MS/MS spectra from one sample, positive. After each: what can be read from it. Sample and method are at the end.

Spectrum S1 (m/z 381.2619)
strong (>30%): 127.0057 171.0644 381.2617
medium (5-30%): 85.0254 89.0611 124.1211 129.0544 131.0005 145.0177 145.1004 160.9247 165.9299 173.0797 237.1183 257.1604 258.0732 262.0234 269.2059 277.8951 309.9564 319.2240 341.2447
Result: Fragments with one fitting formula: 89.0611 C4H9O2+. Often a marker: 89.0611 (polyethylene glycol unit); isomers are possible. RT = 7.9 min

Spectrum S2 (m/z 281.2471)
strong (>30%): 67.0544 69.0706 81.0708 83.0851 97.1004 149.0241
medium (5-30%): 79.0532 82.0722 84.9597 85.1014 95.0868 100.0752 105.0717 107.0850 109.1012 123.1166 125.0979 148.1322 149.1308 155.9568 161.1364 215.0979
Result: Ion formula C18H33O2+; adduct and structure open. Much of the strong signal is not assigned to this ion. RT = 7.9 min

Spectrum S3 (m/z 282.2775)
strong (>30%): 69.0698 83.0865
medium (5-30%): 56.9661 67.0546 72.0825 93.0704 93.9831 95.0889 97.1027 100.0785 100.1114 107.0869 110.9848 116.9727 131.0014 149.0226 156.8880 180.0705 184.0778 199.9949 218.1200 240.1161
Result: Formula candidates: C18H36NO+ (37% of fragment height). Fragments with one fitting formula: 100.1114 C6H14N+, 69.0698 C5H9+, 67.0546 C5H7+. RT = 8.0 min

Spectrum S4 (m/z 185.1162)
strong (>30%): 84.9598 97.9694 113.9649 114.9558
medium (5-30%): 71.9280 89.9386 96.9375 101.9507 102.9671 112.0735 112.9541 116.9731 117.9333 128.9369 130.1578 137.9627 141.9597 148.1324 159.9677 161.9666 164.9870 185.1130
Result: Ion formula probably C10H17O3+. This spectrum alone may not be enough to confirm it. Much of the strong signal is not assigned to this ion. RT = 8.0 min

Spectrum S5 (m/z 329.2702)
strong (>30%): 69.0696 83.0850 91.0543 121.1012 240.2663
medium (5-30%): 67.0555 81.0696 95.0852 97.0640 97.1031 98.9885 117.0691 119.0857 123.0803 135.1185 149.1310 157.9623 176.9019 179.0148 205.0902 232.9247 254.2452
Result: Fragments with one fitting formula: 121.1012 C9H13+, 119.0857 C9H11+, 95.0852 C7H11+, 91.0543 C7H7+, 83.0850 C6H11+, 81.0696 C6H9+, 69.0696 C5H9+, 67.0555 C5H7+. Often a marker: 91.0543 (benzyl or tropylium); isomers are possible. RT = 8.2 min

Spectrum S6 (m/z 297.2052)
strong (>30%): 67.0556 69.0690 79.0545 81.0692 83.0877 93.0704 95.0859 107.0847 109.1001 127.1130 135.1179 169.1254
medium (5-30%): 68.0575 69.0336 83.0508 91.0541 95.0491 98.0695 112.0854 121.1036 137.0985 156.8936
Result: Ion formula probably C17H29O4+. RT = 8.5 min

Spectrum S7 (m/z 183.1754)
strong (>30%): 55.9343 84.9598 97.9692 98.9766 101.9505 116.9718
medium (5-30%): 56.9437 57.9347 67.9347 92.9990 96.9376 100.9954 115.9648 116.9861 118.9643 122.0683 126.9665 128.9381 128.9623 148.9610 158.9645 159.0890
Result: Ion formula probably C12H23O+. A better scan would help confirm this. Much of the strong signal is not assigned to this ion. RT = 8.5 min

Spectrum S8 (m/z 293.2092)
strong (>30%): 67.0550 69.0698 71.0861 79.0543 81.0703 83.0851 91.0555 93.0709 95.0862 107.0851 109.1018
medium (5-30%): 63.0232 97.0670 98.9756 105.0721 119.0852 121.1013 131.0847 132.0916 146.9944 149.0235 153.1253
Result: Fragments with one fitting formula: 119.0852 C9H11+, 109.1018 C8H13+, 95.0862 C7H11+, 93.0709 C7H9+, 91.0555 C7H7+, 83.0851 C6H11+, 81.0703 C6H9+, 79.0543 C6H7+, 71.0861 C5H11+, 69.0698 C5H9+, 67.0550 C5H7+, 63.0232 C5H3+. Often a marker: 91.0555 (benzyl or tropylium); isomers are possible. RT = 8.5 min

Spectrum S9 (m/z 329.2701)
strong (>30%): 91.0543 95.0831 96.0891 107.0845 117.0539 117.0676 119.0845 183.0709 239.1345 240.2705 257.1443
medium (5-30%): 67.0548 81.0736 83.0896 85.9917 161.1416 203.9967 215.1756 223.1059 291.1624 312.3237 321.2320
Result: Fragments with one fitting formula: 91.0543 C7H7+, 67.0548 C5H7+. Often a marker: 91.0543 (benzyl or tropylium); isomers are possible. RT = 9.2 min

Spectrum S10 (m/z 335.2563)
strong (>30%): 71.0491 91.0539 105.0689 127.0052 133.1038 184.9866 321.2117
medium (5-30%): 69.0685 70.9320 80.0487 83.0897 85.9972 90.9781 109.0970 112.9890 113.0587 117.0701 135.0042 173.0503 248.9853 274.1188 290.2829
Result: Fragments with one fitting formula: 117.0701 C9H9+, 91.0539 C7H7+. Often a marker: 91.0539 (benzyl or tropylium); isomers are possible. RT = 9.4 min

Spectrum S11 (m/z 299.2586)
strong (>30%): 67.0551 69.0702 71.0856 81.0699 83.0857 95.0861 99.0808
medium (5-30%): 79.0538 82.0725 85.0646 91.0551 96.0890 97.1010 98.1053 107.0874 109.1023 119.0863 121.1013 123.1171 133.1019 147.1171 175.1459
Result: Likely formula C18H34O3 ([M+H]+, ion C18H35O3+). RT = 9.4 min.
Assigned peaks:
67.0551 C5H7+
69.0702 C5H9+
71.0856 C5H11+
79.0538 C6H7+
81.0699 C6H9+
83.0857 C6H11+
85.0646 C5H9O+
91.0551 C7H7+
95.0861 C7H11+
97.1010 C7H13+
99.0808 C6H11O+
109.1023 C8H13+ loss of C10H22O3
119.0863 C9H11+ loss of C9H24O3
121.1013 C9H13+ loss of C9H22O3
123.1171 C9H15+ loss of C9H20O3
133.1019 C10H13+ loss of C8H22O3
147.1171 C11H15+ loss of C7H20O3
Possible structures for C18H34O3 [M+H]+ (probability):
13-oxo-octadecanoic acid, CCCCCC(=O)CCCCCCCCCCCC(=O)O, p=5%
FA 18:1+1O, CCCCCCCCC1OC1CCCCCCCC(=O)O, p=3%
something else, p=92%

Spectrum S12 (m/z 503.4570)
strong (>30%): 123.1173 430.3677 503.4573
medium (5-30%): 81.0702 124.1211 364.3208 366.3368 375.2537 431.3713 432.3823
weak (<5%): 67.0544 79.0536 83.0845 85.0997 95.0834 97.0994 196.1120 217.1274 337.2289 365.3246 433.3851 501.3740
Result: Formula candidates: C32H59N2O2+ (61% of fragment height). The first would be C32H58N2O2 as [M+H]+. If C32H59N2O2+: peaks explained: 432.3823 C28H50NO2+, 430.3677 C28H48NO2+, 366.3368 C23H44NO2+, 364.3208 C23H42NO2+, 123.1173 C9H15+, 81.0702 C6H9+. RT = 9.5 min

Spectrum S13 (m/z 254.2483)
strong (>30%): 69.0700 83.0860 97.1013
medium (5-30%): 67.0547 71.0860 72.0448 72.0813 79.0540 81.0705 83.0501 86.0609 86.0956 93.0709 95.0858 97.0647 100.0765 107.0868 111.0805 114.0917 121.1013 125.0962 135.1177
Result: Ion formula C16H32NO+; adduct and structure open. RT = 9.5 min.
Assigned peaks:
67.0547 C5H7+ loss of C11H25NO
69.0700 C5H9+ loss of C11H23NO
71.0860 C5H11+ loss of C11H21NO
72.0448 C3H6NO+ loss of C13H26
72.0813 C4H10N+ loss of C12H22O
79.0540 C6H7+ loss of C10H25NO
81.0705 C6H9+ loss of C10H23NO
83.0501 C5H7O+ loss of C11H25N
83.0860 C6H11+ loss of C10H21NO
86.0609 C4H8NO+ loss of C12H24
86.0956 C5H12N+ loss of C11H20O
93.0709 C7H9+ loss of C9H23NO
95.0858 C7H11+ loss of C9H21NO
97.0647 C6H9O+ loss of C10H23N
97.1013 C7H13+ loss of C9H19NO
100.0765 C5H10NO+ loss of C11H22
107.0868 C8H11+ loss of C8H21NO
111.0805 C7H11O+ loss of C9H21N
114.0917 C6H12NO+ loss of C10H20
121.1013 C9H13+ loss of C7H19NO
125.0962 C8H13O+ loss of C8H19N
135.1177 C10H15+ loss of C6H17NO

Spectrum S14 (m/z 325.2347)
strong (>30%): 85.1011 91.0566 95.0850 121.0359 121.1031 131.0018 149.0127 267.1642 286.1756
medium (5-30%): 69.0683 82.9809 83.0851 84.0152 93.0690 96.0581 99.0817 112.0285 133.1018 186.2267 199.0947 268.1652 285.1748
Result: Ion formula C17H34NaO4+; adduct and structure open. This ion alone may not settle the call. Much of the strong signal is not assigned to this ion. RT = 9.6 min

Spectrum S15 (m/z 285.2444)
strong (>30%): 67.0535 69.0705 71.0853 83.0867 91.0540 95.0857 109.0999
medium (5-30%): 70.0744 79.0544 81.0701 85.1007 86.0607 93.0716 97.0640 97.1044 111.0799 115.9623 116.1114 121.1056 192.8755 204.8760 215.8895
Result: Ion formula probably C17H33O3+. RT = 9.6 min

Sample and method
Organism: Penicillium camemberti
MS platform: impact
This injection: strain: SAM3; treatment: monoculture (no partner); medium: cheese curd agar
Title: Fungi IKproject pooledbiologicalreplicates MS2
Repository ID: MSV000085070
